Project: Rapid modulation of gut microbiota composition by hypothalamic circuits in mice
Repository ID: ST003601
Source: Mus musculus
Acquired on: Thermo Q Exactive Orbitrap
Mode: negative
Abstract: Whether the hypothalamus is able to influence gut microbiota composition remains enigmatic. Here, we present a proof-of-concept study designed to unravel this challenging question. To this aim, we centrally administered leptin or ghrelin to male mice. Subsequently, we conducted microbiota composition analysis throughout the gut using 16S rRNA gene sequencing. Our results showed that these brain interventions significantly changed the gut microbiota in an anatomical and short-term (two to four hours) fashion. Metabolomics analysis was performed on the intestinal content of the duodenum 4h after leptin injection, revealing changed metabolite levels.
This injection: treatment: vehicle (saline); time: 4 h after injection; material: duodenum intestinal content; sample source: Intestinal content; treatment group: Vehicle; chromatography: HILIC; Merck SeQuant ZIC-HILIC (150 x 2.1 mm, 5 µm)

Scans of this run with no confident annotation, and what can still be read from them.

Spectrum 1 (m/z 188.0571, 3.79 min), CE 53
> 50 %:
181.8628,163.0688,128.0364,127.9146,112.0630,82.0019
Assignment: Best ion formula, uncertain: C7H10NO5-. This scan alone may not settle the call. Much of the strong signal is not assigned to this ion.

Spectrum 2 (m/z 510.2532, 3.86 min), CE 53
> 50 %:
510.2545 [C26H40NO7S- precursor],79.9578
15–50 %:
91.9906,80.9656 [HO3S-]
4–15 %:
242.9265,182.0666 [C5H12NO6-],155.8201,137.1687,116.9028
Assignment: Best ion formula, uncertain: C26H40NO7S-.

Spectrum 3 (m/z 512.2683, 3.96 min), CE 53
> 50 %:
79.9577
15–50 %:
81.9536
4–15 %:
356.1012,349.4220,349.2708,347.1548 [C16H27O6S- loss of C10H15NO],345.8655,126.0049 [CH4NO6-],106.9825,105.1417,91.9909,88.8695,80.9659 [HO3S-]
Assignment: Likely formula C26H43NO7S ([M-H]-, ion C26H42NO7S-). Class: Steroids and steroid derivatives.
Structure candidates for C26H43NO7S [M-H]-, most likely first: CC(C=CC(=O)NCCS(=O)(=O)O)C1CCC2C3C(O)C(O)C4CC(O)CCC4(C)C3CCC12C 0.15 | CC(CCC(=O)NCCS(=O)(=O)O)C1CCC2C3C(O)C=C4CC(O)CCC4(C)C3CC(O)C12C (in silico) 0.03 | not listed 0.82

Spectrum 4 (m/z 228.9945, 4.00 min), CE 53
> 50 %:
68.9958 [CF3- loss of C3H3F3O4]
15–50 %:
113.9903,112.9872,69.9993
4–15 %:
178.0762,110.1285,68.9213,64.0219
Assignment: Ion formula C4H3F6O4-; adduct and structure open. Class: Organooxygen compounds. This scan alone may not settle the call.

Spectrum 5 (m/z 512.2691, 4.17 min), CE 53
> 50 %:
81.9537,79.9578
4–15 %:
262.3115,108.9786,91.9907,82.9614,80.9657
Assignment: Likely formula C26H43NO7S ([M-H]-, ion C26H42NO7S-). Much of the strong signal is not assigned to this ion.

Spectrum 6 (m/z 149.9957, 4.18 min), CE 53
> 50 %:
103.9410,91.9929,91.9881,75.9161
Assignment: Likely inorganic or metal-containing ion.

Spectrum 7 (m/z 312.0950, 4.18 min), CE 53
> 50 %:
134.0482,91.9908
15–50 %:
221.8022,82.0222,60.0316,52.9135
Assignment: Tentatively Adenosine, Nc1ncnc2c1ncn2C1OC(CO)C(O)C1O or a related isomer (C10H13N5O4, [M+HCOO]-).

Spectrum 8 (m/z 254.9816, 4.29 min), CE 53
> 50 %:
87.0095 [C3H3O3- loss of C3H4O6S]
15–50 %:
136.1821,115.0053,109.8570,100.1122,59.0138 [C2H3O2- loss of C4H4O7S]
Assignment: Tentatively Ascorbic Acid 2-Sulfate, O=S(=O)(O)Oc1c(O)oc(C(O)CO)c1O (C6H8O9S, [M-H]-).
Structure candidates for C6H8O9S [M-H]-, most likely first: Ascorbic Acid 2-Sulfate, O=S(=O)(O)Oc1c(O)oc(C(O)CO)c1O 0.54 | Ascorbic acid 3-sulfate, O=C1OC(C(O)CO)C(OS(=O)(=O)O)=C1O 0.03 | not listed 0.43

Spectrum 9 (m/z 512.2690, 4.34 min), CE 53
> 50 %:
407.2808 [C24H39O5- loss of C2H3NO2S],79.9578
15–50 %:
91.9899,81.9538
4–15 %:
343.2658,270.0585,82.9616,81.9622,80.9658 [HO3S-],58.9827,57.8930
Assignment: Best ion formula, uncertain: C26H42NO7S-. Class: Steroids and steroid derivatives.
Structure candidates for C26H43NO7S [M-H]-, most likely first: CC(CCC(=O)O)C1CCC2C3C(O)CC4CC(OC(=O)NS(C)=O)CCC4(C)C3CC(O)C12C (in silico) 0.13 | not listed 0.87

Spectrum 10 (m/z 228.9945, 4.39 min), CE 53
> 50 %:
68.9959 [CF3- loss of C3H3F3O4]
15–50 %:
91.9891,69.9992
4–15 %:
195.1379,122.9550,113.9906,112.9868
Assignment: Ion formula C4H3F6O4-; adduct and structure open. Class: Organooxygen compounds. This scan alone may not settle the call.

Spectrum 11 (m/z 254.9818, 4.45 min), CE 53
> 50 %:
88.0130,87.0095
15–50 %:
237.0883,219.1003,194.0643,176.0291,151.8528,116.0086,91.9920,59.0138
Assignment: Ion formula C6H7O9S-; adduct and structure open. This scan alone may not settle the call. Much of the strong signal is not assigned to this ion.

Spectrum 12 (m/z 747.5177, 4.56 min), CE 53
> 50 %:
78.9594 [O3P-]
4–15 %:
611.7363,282.2513,281.2486 [C18H33O2-],255.2337 [C16H31O2-],152.9973,149.9858,80.0130
Assignment: Probably PA 36:1, C39H75O8P, as [M+HCOO]-. This scan alone may not settle the call.

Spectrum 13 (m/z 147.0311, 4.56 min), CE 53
> 50 %:
71.0139 [C3H3O2- loss of C2H4O3]
15–50 %:
91.9933,59.0136 [C2H3O2- loss of C3H4O3],51.0197
Assignment: Best ion formula, uncertain: C5H7O5-.

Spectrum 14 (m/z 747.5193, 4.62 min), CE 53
> 50 %:
78.9595 [O3P-]
4–15 %:
333.1983,282.2513,281.2513,270.7440,96.9708,91.9928
Assignment: Probably PA 36:1, C39H75O8P, as [M+HCOO]-. This scan alone may not settle the call.

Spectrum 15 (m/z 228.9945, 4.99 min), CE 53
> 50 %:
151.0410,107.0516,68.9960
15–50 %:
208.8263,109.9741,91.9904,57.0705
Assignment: Ion formula C4H3F6O4-; adduct and structure open. This scan alone may not settle the call. Much of the strong signal is not assigned to this ion.
